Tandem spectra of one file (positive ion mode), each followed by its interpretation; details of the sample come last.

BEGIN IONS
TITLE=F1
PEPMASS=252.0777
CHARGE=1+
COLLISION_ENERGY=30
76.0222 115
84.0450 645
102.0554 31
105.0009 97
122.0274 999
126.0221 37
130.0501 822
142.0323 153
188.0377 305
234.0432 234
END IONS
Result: Likely Ergothioneine, C[N+](C)(C)C(Cc1cnc([S-])[nH]1)C(=O)O (C9H15N3O2S, [M+Na]+). Class: Carboxylic acids and derivatives. Another ion of the same compound would help confirm this. Estimated probability 0.72. Retention time: 635 s.
Assigned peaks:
  76.0222 C2H6NS+
  84.0450 C4H6NO+
  105.0009 C3H5O2S+
  122.0274 C3H8NO2S+
  130.0501 C6H7N2Na+•
  142.0323 C6H8NOS+

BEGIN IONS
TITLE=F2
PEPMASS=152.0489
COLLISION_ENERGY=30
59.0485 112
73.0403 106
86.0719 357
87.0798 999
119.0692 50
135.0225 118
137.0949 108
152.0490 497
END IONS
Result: Tentatively hypotaurocyamine, N=C(N)NCCS(=O)O (C3H9N3O2S, [M+H]+). Estimated probability 0.68. Retention time: 635 s.
Chance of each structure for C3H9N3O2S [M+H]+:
  hypotaurocyamine, N=C(N)NCCS(=O)O 0.68
  none of these 0.32
Assigned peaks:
  73.0403 C2H5N2O+
  86.0719 C3H8N3+
  135.0225 C3H7N2O2S+
  152.0490 C3H10N3O2S+ precursor

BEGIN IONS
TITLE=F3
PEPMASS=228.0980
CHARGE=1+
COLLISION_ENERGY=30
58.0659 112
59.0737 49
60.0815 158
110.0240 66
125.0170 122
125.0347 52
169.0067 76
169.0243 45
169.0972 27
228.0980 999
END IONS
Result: Best ion formula, uncertain: C9H14N3O4+. Estimated probability 0.60. Retention time: 636 s.
Assigned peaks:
  58.0659 C3H8N+
  60.0815 C3H10N+
  110.0240 C5H4NO2+
  125.0347 C5H5N2O2+
  169.0243 C6H5N2O4+
  169.0972 C8H13N2O2+
  228.0980 C9H14N3O4+ precursor

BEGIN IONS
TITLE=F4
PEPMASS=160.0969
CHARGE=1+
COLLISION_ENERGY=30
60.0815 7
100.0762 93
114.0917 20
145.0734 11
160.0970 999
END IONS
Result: C7H14NO3+; most likely C7H13NO3 as [M+H]+. No structure assigned. Estimated probability 0.83. Retention time: 636 s.
Assigned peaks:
  60.0815 C3H10N+
  100.0762 C5H10NO+
  114.0917 C6H12NO+
  160.0970 C7H14NO3+ precursor

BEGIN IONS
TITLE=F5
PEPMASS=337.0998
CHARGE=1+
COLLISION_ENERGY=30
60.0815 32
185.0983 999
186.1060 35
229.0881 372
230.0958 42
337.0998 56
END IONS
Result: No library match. Candidate ion formulas, none certain: C11H21N4O4S2+ (85% of fragment height). Retention time: 636 s.

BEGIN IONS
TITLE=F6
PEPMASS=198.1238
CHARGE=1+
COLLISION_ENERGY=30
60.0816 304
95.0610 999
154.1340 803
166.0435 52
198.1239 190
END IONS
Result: Likely Hercynine, C[N+](C)(C)C(Cc1cnc[nH]1)C(=O)[O-] (C9H15N3O2, [M+H]+). Class: Carboxylic acids and derivatives. Estimated probability 0.70. Retention time: 637 s.
Chance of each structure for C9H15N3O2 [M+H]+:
  Hercynine, C[N+](C)(C)C(Cc1cnc[nH]1)C(=O)[O-] 0.70
  none of these 0.30
Assigned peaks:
  60.0816 C3H10N+ protonated trimethylamine
  95.0610 C5H7N2+
  154.1340 C8H16N3+
  198.1239 C9H16N3O2+ precursor

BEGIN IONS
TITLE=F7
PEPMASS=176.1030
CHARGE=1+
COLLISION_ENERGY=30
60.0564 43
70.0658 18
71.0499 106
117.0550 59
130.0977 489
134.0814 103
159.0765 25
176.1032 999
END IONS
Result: Tentatively 5-Guanidino-2-hydroxypentanoic acid, N=C(N)NCCCC(O)C(=O)O (C6H13N3O3, [M+H]+). Estimated probability 0.61. Retention time: 637 s.
Chance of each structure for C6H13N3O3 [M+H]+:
  5-Guanidino-2-hydroxypentanoic acid, N=C(N)NCCCC(O)C(=O)O 0.61
  none of these 0.39
Assigned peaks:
  71.0499 C4H7O+
  117.0550 C5H9O3+
  130.0977 C5H12N3O+
  134.0814 C5H12NO3+
  159.0765 C6H11N2O3+
  176.1032 C6H14N3O3+ precursor

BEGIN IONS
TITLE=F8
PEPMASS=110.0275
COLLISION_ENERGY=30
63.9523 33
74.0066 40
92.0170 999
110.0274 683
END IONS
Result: Best ion formula, uncertain: C2H8NO2S+. Estimated probability 0.55. Retention time: 638 s.
Chance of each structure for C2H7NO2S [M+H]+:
  Hypotaurine, NCCS(=O)O 0.44
  none of these 0.56
Assigned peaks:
  92.0170 C2H6NOS+
  110.0274 C2H8NO2S+ precursor

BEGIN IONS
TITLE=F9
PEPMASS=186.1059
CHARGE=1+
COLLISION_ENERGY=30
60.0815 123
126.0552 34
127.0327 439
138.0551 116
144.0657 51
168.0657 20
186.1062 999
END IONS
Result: Best ion formula, uncertain: C8H16N3S+. May be an in-source fragment. Estimated probability 0.53. Retention time: 638 s.
Assigned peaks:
  60.0815 C3H10N+
  127.0327 C5H7N2S+
  186.1062 C8H16N3S+ precursor

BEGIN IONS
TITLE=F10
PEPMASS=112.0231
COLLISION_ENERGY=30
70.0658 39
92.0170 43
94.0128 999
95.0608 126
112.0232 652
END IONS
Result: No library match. No formula scored well. Losses from the precursor: H2O to 94.0128. Retention time: 638 s.

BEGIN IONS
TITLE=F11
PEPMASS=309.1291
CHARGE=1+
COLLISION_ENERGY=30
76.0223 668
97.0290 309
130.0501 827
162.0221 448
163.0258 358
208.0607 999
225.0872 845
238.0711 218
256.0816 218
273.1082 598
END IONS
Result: Tentatively NC(=O)CCC(NCC(=O)C(O)C(O)C(O)CO)C(=O)O or a related isomer (C11H20N2O8, [M+H]+). Class: Carboxylic acids and derivatives. Estimated probability 0.52. Retention time: 639 s.
Chance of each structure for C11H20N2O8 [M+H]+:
  NC(=O)CCC(NCC(=O)C(O)C(O)C(O)CO)C(=O)O 0.41
  none of these 0.59
Assigned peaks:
  97.0290 C5H5O2+
  130.0501 C5H8NO3+
  208.0607 C10H10NO4+
  225.0872 C10H13N2O4+
  238.0711 C11H12NO5+
  256.0816 C11H14NO6+
  273.1082 C11H17N2O6+

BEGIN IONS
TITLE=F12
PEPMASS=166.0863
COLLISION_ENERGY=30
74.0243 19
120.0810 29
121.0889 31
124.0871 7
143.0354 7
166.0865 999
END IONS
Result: C9H12NO2+; most likely C9H11NO2 as [M+H]+. No structure assigned. Estimated probability 0.74. Retention time: 639 s.
Assigned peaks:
  74.0243 C2H4NO2+
  120.0810 C8H10N+
  121.0889 C8H11N+•
  166.0865 C9H12NO2+ precursor

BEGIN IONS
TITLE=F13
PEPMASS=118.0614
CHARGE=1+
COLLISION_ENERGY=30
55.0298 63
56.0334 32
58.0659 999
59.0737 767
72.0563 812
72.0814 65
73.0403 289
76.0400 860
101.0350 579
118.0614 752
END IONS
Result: C3H8N3O2+; most likely C3H7N3O2 as [M+H]+. No structure assigned. Estimated probability 0.99. Retention time: 639 s.
Assigned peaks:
  55.0298 C2H3N2+
  73.0403 C2H5N2O+
  76.0400 C2H6NO2+
  101.0350 C3H5N2O2+
  118.0614 C3H8N3O2+ precursor

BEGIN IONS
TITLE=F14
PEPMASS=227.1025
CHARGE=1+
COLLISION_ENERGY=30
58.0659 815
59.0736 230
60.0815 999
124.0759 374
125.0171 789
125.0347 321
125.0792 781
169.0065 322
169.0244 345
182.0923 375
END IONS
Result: Best ion formula, uncertain: C10H15N2O4+. A better scan would help confirm this. Estimated probability 0.71. Retention time: 640 s.
Chance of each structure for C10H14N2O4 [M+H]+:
  Porphobilinogen, NCc1[nH]cc(CCC(=O)O)c1CC(=O)O 0.19
  none of these 0.81
Assigned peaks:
  58.0659 C3H8N+
  60.0815 C3H10N+
  124.0759 C7H10NO+
  125.0347 C5H5N2O2+
  169.0244 C6H5N2O4+

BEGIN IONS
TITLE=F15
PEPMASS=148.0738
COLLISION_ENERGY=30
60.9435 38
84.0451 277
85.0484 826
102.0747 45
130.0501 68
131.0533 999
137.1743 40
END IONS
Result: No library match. No formula scored well. Small ions: 84.0451 C4H6NO+. Commonly read as 84.0451 (glutamate or glutamine fragment), though other structures fit. The spectrum may be mixed. Retention time: 642 s.

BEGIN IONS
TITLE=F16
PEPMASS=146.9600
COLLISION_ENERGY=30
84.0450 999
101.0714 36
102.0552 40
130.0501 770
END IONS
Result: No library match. No formula scored well. The spectrum may be mixed. Retention time: 643 s.

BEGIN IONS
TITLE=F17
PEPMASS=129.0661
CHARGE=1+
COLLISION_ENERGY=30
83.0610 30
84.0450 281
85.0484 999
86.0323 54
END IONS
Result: Best ion formula, uncertain: C5H9N2O2+. Some main peaks are unassigned, so the spectrum may be mixed. Retention time: 646 s.

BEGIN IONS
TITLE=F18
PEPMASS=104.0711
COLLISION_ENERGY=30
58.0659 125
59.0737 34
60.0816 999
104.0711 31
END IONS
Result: C4H10NO2+; most likely C4H9NO2 as [M+H]+. No structure assigned. Estimated probability 0.74. The spectrum may be mixed. Retention time: 648 s.
Assigned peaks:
  58.0659 C3H8N+
  60.0816 C3H10N+
  104.0711 C4H10NO2+ precursor

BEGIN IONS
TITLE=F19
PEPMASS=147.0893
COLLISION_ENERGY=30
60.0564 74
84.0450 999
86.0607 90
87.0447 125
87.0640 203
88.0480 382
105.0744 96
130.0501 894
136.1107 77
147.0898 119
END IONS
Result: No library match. No formula scored well. Small ions: 87.0447 C4H7O2+, 86.0607 C4H8NO+. The spectrum may be mixed. Retention time: 648 s.

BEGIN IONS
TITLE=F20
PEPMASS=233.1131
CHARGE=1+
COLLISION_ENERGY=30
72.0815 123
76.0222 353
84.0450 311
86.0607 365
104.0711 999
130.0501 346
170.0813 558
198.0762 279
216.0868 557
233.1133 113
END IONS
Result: Tentatively CC(CNC(=O)CCC(N)C(=O)O)C(=O)O (C9H16N2O5, [M+H]+). Class: Carboxylic acids and derivatives. Estimated probability 0.54. Retention time: 648 s.
Chance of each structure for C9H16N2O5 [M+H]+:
  CC(CNC(=O)CCC(N)C(=O)O)C(=O)O 0.54
  gamma-Glutamyl-GABA, NC(CCC(=O)NCCCC(=O)O)C(=O)O 0.14
  none of these 0.32
Assigned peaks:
  72.0815 C4H10N+
  84.0450 C4H6NO+
  86.0607 C4H8NO+
  104.0711 C4H10NO2+
  130.0501 C5H8NO3+
  170.0813 C8H12NO3+
  198.0762 C9H12NO4+
  216.0868 C9H14NO5+
  233.1133 C9H17N2O5+ precursor

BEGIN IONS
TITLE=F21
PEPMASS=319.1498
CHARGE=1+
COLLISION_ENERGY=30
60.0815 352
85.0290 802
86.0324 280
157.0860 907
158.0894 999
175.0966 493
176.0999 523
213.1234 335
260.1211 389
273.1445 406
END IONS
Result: C13H23N2O7+; most likely C13H22N2O7 as [M+H]+. No structure assigned. Class: Carboxylic acids and derivatives. A better scan would help confirm this. Estimated probability 0.93. The spectrum may be mixed. Retention time: 648 s.
Chance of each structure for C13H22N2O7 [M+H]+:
  CC(=O)NC(CCCCNC(CCC(=O)O)C(=O)O)C(=O)O (in silico) 0.18
  CC(=O)NCCCCC(NC(CCC(=O)O)C(=O)O)C(=O)O (in silico) 0.03
  none of these 0.79
Assigned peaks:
  60.0815 C3H10N+
  85.0290 C4H5O2+
  157.0860 C8H13O3+
  175.0966 C8H15O4+
  213.1234 C10H17N2O3+
  273.1445 C12H21N2O5+

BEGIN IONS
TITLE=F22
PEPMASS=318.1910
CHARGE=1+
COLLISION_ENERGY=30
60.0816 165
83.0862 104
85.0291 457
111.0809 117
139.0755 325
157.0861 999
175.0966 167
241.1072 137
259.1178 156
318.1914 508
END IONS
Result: A weak lead: CAR 8:1;O2, C15H27NO6, [M+H]+. Estimated probability 0.53. Retention time: 649 s.
Assigned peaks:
  60.0816 C3H10N+
  83.0862 C6H11+
  85.0291 C4H5O2+
  111.0809 C7H11O+
  139.0755 C8H11O2+
  157.0861 C8H13O3+
  175.0966 C8H15O4+
  241.1072 C12H17O5+
  259.1178 C12H19O6+
  318.1914 C15H28NO6+ precursor

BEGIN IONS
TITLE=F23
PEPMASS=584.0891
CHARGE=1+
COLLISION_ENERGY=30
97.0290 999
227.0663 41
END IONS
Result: Tentatively Uridine diphosphate glucose, O=c1nc(O)ccn1C1OC(COP(=O)(O)OP(=O)(O)OC2OC(CO)C(O)C(O)C2O)C(O)C1O or a related isomer (C15H24N2O17P2, [M+NH4]+). Class: Pyrimidine nucleotides. Estimated probability 0.58. Retention time: 650 s.
Chance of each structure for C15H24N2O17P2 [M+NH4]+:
  Uridine diphosphate glucose, O=c1nc(O)ccn1C1OC(COP(=O)(O)OP(=O)(O)OC2OC(CO)C(O)C(O)C2O)C(O)C1O 0.58
  none of these 0.42
Assigned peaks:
  97.0290 C5H5O2+
  227.0663 C9H11N2O5+

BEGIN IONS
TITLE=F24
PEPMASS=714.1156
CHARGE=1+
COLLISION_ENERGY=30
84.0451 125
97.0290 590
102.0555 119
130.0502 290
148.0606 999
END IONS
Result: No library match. No formula scored well. Small ions: 130.0502 C5H8NO3+, 102.0555 C4H8NO2+, 97.0290 C5H5O2+, 84.0451 C4H6NO+. Retention time: 651 s.

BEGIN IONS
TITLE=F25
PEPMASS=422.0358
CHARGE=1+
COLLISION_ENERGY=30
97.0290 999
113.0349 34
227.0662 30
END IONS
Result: Likely Uridine 5'-diphosphate, O=c1ccn(C2OC(COP(=O)(O)OP(=O)(O)O)C(O)C2O)c(=O)[nH]1 (C9H14N2O12P2, [M+NH4]+). Class: Pyrimidine nucleotides. Estimated probability 0.88. Retention time: 651 s.
Chance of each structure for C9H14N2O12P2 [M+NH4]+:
  Uridine 5'-diphosphate, O=c1ccn(C2OC(COP(=O)(O)OP(=O)(O)O)C(O)C2O)c(=O)[nH]1 0.88
  none of these 0.12
Assigned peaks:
  97.0290 C5H5O2+

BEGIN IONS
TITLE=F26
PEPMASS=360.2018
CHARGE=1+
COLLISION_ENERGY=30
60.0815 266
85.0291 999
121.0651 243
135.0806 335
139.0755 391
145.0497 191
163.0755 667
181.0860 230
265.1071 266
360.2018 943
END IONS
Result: A weak lead: CAR 10:2;O3, C17H29NO7, [M+H]+. Estimated probability 0.80. Retention time: 652 s.
Assigned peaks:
  60.0815 C3H10N+
  85.0291 C4H5O2+
  121.0651 C8H9O+
  135.0806 C9H11O+
  139.0755 C8H11O2+
  145.0497 C6H9O4+
  163.0755 C10H11O2+
  181.0860 C10H13O3+
  265.1071 C14H17O5+
  360.2018 C17H30NO7+ precursor

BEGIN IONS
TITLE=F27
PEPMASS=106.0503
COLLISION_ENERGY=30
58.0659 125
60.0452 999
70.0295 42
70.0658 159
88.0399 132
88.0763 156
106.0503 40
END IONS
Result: Likely SERINE, NC(CO)C(=O)O (C3H7NO3, [M+H]+). Class: Carboxylic acids and derivatives. Estimated probability 0.85. Retention time: 653 s.
Chance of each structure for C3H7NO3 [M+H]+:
  SERINE, NC(CO)C(=O)O 0.85
  none of these 0.15
Assigned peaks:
  60.0452 C2H6NO+
  70.0295 C3H4NO+
  88.0399 C3H6NO2+
  106.0503 C3H8NO3+ precursor

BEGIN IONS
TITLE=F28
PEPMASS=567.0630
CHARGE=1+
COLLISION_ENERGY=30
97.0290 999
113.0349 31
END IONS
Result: Tentatively O=c1ccn(C2OC(COP(=O)(O)OP(=O)(O)OC3C(O)C(O)C(O)C(O)C3O)C(O)C2O)c(=O)[nH]1 or a related isomer (C15H24N2O17P2, [M+H]+). Class: Pyrimidine nucleotides. Estimated probability 0.50. Retention time: 653 s.
Chance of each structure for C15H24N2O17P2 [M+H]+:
  Uridine diphosphate glucose, O=c1nc(O)ccn1C1OC(COP(=O)(O)OP(=O)(O)OC2OC(CO)C(O)C(O)C2O)C(O)C1O 0.18
  O=c1ccn(C2OC(COP(=O)(O)OP(=O)(O)OC3OC(C(O)CO)C(O)C3O)C(O)C2O)c(=O)[nH]1 0.07
  O=CC(O)C(O)C(O)C(CO)OP(=O)(OCC1OC(n2ccc(=O)[nH]c2=O)C(O)C1O)OP(=O)(O)O 0.07
  O=c1ccn(C2OC(COP(=O)(O)OP(=O)(O)OC3C(O)C(O)C(O)C(O)C3O)C(O)C2O)c(=O)[nH]1 0.05
  O=c1ccn(C2OC(COP(=O)(OP(=O)(O)O)C3(CO)OC(O)C(O)C(O)C3O)C(O)C2O)c(=O)[nH]1 0.04
  none of these 0.59
Assigned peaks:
  97.0290 C5H5O2+

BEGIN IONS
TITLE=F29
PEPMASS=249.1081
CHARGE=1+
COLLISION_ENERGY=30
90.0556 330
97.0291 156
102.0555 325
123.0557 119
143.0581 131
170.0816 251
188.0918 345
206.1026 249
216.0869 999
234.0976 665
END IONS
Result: Best ion formula, uncertain: C9H17N2O6+. Estimated probability 0.54. Retention time: 654 s.
Assigned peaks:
  90.0556 C3H8NO2+
  97.0291 C5H5O2+
  102.0555 C4H8NO2+
  123.0557 C6H7N2O+
  170.0816 C8H12NO3+
  188.0918 C8H14NO4+
  206.1026 C8H16NO5+

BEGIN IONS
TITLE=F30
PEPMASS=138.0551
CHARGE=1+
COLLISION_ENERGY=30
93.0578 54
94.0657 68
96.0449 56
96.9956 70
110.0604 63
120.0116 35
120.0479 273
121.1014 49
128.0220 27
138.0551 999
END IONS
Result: Composition C7H8NO2+; not identified further. The spectrum may be mixed. Retention time: 656 s.

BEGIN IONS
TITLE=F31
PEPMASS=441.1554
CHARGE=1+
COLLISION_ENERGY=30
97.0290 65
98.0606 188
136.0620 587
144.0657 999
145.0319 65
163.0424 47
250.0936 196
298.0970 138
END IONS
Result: Tentatively CC(=O)NC(CC[S+](C)CC1OC(n2cnc3c(N)ncnc32)C(O)C1O)C(=O)O (C17H25N6O6S, [M]+). Class: 5'-deoxyribonucleosides. Estimated probability 0.68. Retention time: 656 s.
Chance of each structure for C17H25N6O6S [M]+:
  CC(=O)NC(CC[S+](C)CC1OC(n2cnc3c(N)ncnc32)C(O)C1O)C(=O)O 0.68
  C[S+](CCCC(=O)NCC(=O)O)CC1OC(n2cnc3c(N)ncnc32)C(O)C1O (in silico) 0.03
  none of these 0.29
Assigned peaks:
  97.0290 C5H5O2+
  98.0606 C5H8NO+
  136.0620 C5H6N5+
  144.0657 C6H10NO3+
  145.0319 C6H9O2S+
  163.0424 C6H11O3S+
  250.0936 C10H12N5O3+
  298.0970 C11H16N5O3S+

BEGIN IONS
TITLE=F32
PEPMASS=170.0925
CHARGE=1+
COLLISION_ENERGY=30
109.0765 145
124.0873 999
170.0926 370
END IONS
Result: Tentatively 1-Methyl-L-histidine, Cn1cnc(CC(N)C(=O)O)c1 (C7H11N3O2, [M+H]+). Class: Carboxylic acids and derivatives. Estimated probability 0.60. Retention time: 657 s.
Chance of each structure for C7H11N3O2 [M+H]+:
  1-Methyl-L-histidine, Cn1cnc(CC(N)C(=O)O)c1 0.60
  3-methylhistidine, Cn1cncc1CC(N)C(=O)O 0.04
  none of these 0.36
Assigned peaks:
  109.0765 C6H9N2+
  124.0873 C6H10N3+
  170.0926 C7H12N3O2+ precursor

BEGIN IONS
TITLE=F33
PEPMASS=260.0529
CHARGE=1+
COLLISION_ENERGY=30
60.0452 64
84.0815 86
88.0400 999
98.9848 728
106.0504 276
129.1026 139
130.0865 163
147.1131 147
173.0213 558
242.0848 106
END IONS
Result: Likely glycero-3-phosphoserine, NC(COP(=O)(O)OCC(O)CO)C(=O)O (C6H14NO8P, [M+H]+). Class: Glycerophospholipids. Estimated probability 0.72. Retention time: 657 s.
Chance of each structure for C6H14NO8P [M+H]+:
  glycero-3-phosphoserine, NC(COP(=O)(O)OCC(O)CO)C(=O)O 0.72
  NC(COP(=O)(O)OC(CO)CO)C(=O)O 0.05
  none of these 0.23
Assigned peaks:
  60.0452 C2H6NO+
  84.0815 C5H10N+
  88.0400 C3H6NO2+
  98.9848 H4O4P+
  106.0504 C3H8NO3+
  130.0865 C6H12NO2+
  173.0213 C3H10O6P+

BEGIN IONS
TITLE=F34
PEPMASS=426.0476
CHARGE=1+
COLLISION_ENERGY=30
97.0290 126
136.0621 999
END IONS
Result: C11H17N5O9PS+; most likely C11H16N5O9PS as [M+H]+. No structure assigned. Estimated probability 0.86. Retention time: 658 s.
Chance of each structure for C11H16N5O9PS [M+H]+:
  CS(=O)(=O)OP(=O)(O)OCC1OC(n2cnc3c(N)ncnc32)C(O)C1O (in silico) 0.19
  Nc1ncnc2c1ncn2C1OC(COP(=O)(O)CS(=O)(=O)O)C(O)C1O 0.04
  none of these 0.77
Assigned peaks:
  97.0290 C5H5O2+
  136.0621 C5H6N5+

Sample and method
Sample origin: Mus musculus
Acquired on: Thermo Q Exactive HF-X Orbitrap
Method: HILIC positive mode
Genotype: wild type
Extract: acetonitrile/methanol/water 4/4/2
Material: Liver
Treatment: fed (control)
Sample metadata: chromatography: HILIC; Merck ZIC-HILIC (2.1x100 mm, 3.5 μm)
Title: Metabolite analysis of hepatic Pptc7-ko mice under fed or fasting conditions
